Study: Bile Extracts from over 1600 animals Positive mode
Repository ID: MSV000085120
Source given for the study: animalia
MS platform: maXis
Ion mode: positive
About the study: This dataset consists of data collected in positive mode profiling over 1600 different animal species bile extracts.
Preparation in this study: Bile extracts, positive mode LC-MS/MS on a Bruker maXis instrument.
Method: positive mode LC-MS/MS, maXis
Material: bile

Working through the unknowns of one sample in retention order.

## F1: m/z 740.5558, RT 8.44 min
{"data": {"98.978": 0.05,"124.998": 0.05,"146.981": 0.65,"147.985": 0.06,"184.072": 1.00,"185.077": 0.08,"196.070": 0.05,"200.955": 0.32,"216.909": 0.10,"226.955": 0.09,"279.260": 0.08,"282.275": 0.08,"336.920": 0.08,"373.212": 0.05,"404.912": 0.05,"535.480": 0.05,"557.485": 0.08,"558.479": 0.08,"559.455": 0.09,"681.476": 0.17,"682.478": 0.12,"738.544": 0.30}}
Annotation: Probably PC O-34:4, C42H78NO7P, as [M+H]+.

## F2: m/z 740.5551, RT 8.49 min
{"data": {"135.000": 0.08,"146.980": 0.68,"184.075": [1.00, "C12H10NO+"],"185.076": 0.08,"200.951": 0.21,"226.944": 0.09,"270.977": 0.08,"310.280": 0.06,"336.919": 0.09,"343.220": 0.06,"359.223": [0.05, "C22H31O4+"],"413.270": 0.05,"535.505": [0.15, "C35H67O3+"],"557.491": [0.12, "C37H65O3+"],"558.492": 0.06,"681.419": 0.12,"681.484": [0.23, "C39H70O7P+ loss of C3H9N"],"682.490": 0.18,"737.510": 0.06,"738.414": 0.09,"738.547": 0.65,"740.553": [0.22, "C42H79NO7P+ precursor"]}}
Annotation: Probably PC O-34:4, C42H78NO7P, as [M+H]+. This scan alone may not settle the call.

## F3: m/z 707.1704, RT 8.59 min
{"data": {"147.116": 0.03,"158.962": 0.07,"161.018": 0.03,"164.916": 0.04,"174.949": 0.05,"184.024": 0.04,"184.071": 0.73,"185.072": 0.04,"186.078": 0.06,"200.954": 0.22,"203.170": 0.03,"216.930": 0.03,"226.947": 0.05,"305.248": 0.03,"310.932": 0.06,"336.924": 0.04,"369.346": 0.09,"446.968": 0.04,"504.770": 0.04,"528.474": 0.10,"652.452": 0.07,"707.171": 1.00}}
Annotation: Reads as siloxane background ion. This scan alone may not settle the call.

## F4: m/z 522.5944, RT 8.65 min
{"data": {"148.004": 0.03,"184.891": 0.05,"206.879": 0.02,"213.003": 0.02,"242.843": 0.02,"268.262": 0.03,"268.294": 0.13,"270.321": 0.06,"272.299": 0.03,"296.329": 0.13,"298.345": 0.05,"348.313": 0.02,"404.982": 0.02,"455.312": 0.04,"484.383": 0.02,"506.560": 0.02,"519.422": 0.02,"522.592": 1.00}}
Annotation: Tentative composition C36H76N+. This scan alone may not settle the call.

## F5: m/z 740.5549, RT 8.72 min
{"data": {"111.116": [0.06, "C8H15+"],"146.980": 0.62,"158.963": 0.07,"174.950": 0.07,"184.074": 1.00,"200.953": 0.27,"216.943": 0.08,"226.946": 0.09,"311.247": 0.06,"336.932": 0.22,"344.214": 0.06,"359.210": 0.10,"361.198": 0.06,"372.247": 0.08,"535.495": 0.18,"536.533": 0.09,"557.488": 0.09,"558.496": [0.08, "C33H69NO3P+"],"679.497": 0.06,"681.376": 0.07,"681.479": [0.24, "C39H70O7P+ loss of C3H9N"],"682.491": 0.15}}
Annotation: A weak lead: PC O-34:4, C42H78NO7P, [M+H]+. This scan alone may not settle the call.

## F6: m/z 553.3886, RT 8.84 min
{"data": {"263.197": [0.07, "C15H28NaO2+"],"313.179": [1.00, "C15H30NaO3S+"],"314.181": 0.20,"315.177": 0.04,"553.388": [0.29, "C30H58NaO5S+ precursor"]}}
Annotation: C30H58NaO5S+; most likely C30H58O5S as [M+Na]+. No structure assigned.
Possible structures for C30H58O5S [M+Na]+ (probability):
Didodecyl 3,3'-sulphinylbispropionate, CCCCCCCCCCCCOC(=O)CC[S+]([O-])CCC(=O)OCCCCCCCCCCCC 0.37
something else 0.63

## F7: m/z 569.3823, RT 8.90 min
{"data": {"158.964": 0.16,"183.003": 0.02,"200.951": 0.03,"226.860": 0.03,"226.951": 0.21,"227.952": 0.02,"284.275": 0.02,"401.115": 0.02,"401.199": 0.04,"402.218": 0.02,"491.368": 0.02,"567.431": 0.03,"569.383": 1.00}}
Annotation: Composition C33H54NaO6+; not identified further. Another ion of the same compound would help confirm this.

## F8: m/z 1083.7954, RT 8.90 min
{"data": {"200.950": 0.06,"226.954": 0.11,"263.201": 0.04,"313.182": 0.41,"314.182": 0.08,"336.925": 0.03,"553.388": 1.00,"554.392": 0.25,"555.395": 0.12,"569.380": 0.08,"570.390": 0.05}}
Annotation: Tentative composition C60H116NaO10S2+. Another ion of the same compound would help confirm this. Much of the strong signal is not assigned to this ion.

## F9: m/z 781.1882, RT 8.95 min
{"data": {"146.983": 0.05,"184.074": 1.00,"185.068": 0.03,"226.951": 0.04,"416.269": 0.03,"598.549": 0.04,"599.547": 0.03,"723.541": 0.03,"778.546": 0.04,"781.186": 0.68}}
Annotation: Reads as siloxane background ion. This scan alone may not settle the call.

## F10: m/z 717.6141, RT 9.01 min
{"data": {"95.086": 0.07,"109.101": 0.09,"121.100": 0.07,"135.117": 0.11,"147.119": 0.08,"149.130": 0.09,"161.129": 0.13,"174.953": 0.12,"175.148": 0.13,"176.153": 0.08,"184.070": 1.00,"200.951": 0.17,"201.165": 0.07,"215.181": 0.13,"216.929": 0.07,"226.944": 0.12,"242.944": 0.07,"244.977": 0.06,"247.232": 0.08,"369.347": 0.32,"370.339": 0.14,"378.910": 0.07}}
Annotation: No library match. No confident formula. Small ions: 135.117 C10H15+, 109.101 C8H13+, 95.086 C7H11+.

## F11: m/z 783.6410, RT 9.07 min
{"data": {"146.979": 0.10,"174.954": 0.03,"184.072": [1.00, "C5H15NO4P+"],"185.078": 0.06,"200.951": 0.05,"226.953": 0.05,"319.188": 0.05,"405.261": 0.04,"416.282": 0.05,"417.249": 0.03,"419.238": 0.05,"419.276": 0.16,"722.549": 0.03}}
Annotation: Probably SM 40:3;O2, C45H87N2O6P, as [M+H]+.

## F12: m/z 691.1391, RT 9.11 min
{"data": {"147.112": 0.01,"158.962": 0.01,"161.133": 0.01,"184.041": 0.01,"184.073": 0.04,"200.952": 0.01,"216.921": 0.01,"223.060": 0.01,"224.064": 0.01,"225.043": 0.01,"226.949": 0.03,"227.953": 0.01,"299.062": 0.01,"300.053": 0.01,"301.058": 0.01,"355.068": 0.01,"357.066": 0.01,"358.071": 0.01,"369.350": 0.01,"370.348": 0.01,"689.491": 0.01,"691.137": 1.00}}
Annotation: Reads as inorganic or metal-containing ion. This scan alone may not settle the call.

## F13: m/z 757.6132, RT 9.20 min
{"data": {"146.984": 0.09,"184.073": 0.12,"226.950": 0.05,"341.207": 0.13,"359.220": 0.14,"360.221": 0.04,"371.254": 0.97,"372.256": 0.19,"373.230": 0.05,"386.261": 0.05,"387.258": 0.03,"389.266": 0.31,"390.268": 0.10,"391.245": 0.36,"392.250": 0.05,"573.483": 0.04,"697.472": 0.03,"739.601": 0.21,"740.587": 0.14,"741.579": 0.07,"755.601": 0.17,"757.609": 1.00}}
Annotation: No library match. No confident formula. Losses from the precursor: NH3 to 740.587, H2O to 739.601.

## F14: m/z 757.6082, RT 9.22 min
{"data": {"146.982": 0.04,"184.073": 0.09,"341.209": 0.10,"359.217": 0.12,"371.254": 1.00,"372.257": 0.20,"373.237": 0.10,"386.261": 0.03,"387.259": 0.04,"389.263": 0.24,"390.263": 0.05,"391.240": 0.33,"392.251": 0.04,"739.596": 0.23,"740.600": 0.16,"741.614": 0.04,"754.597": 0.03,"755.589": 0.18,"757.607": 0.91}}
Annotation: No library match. Tentative formulas, best first: C46H81N2O6+, score 0.24. Losses from the precursor: H2O to 739.596.

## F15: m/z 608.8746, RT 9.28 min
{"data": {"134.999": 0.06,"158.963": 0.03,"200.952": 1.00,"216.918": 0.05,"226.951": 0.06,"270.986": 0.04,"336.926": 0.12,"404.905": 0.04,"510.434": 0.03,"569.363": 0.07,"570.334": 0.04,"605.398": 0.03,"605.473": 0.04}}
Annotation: Reads as inorganic or metal-containing ion.

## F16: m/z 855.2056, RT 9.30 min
{"data": {"158.961": 0.02,"167.044": 0.01,"200.950": [0.02, "C2HO11+"],"223.062": [0.01, "C11H11O5+"],"226.956": 0.03,"299.060": 0.02,"310.929": 0.02,"355.069": 0.02,"356.064": 0.01,"357.064": 0.02,"359.031": 0.01,"362.934": 0.01,"371.101": [0.01, "C25H16NaO2+"],"372.067": 0.01,"429.086": 0.01,"446.911": 0.01,"582.890": 0.01,"785.568": 0.01,"787.621": 0.01,"788.609": 0.01,"853.665": 0.01,"855.204": [1.00, "C42H40NaO18+ precursor"]}}
Annotation: Tentative composition C42H40NaO18+. This scan alone may not settle the call.

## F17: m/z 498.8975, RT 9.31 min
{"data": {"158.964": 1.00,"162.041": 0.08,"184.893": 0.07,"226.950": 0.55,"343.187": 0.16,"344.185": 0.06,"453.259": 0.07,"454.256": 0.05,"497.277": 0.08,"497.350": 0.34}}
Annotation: Reads as inorganic or metal-containing ion. This scan alone may not settle the call.

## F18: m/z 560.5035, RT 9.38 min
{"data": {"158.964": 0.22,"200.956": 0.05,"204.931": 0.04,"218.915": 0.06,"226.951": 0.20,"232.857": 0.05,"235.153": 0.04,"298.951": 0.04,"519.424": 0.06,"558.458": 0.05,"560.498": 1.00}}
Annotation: Reads as inorganic or metal-containing ion. This scan alone may not settle the call.

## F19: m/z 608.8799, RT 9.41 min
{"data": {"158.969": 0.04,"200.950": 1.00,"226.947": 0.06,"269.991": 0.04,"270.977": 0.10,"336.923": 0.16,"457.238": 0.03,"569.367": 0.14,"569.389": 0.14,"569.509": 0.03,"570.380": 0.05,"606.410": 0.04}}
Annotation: Reads as inorganic or metal-containing ion.

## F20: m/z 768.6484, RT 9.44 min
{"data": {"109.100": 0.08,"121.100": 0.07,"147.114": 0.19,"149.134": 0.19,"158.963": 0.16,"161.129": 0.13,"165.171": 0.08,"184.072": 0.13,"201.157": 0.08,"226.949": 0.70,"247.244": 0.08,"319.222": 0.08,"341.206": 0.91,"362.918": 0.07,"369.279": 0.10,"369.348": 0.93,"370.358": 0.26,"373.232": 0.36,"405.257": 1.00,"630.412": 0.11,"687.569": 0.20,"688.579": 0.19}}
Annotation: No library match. No confident formula. Small ions: 149.134 C11H17+.

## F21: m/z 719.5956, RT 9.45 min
{"data": {"109.102": [0.15, "C8H13+"],"111.120": 0.12,"123.117": [0.19, "C9H15+"],"135.119": 0.11,"147.110": 0.28,"149.131": [0.16, "C11H17+"],"161.133": [0.43, "C12H17+"],"184.071": 0.12,"189.161": [0.20, "C9H21N2O2+"],"203.180": [0.12, "C15H23+"],"215.178": [0.22, "C16H23+"],"217.190": [0.14, "C11H25N2O2+"],"226.953": 0.14,"229.190": [0.11, "C12H25N2O2+"],"234.231": 0.11,"243.211": [0.13, "C18H27+"],"245.230": 0.12,"259.238": [0.13, "C14H31N2O2+"],"310.940": 0.11,"367.321": [0.14, "C23H43O3+"],"369.349": 1.00,"370.346": [0.20, "C26H44N+"]}}
Annotation: Tentative composition C43H79N2O6+. Another ion of the same compound would help confirm this.

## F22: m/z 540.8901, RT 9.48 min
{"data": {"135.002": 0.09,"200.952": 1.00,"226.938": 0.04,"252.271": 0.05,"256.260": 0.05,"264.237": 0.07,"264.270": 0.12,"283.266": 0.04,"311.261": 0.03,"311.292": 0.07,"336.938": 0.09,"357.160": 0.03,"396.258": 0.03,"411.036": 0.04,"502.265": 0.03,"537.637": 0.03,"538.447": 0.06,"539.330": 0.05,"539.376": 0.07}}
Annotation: Reads as inorganic or metal-containing ion.
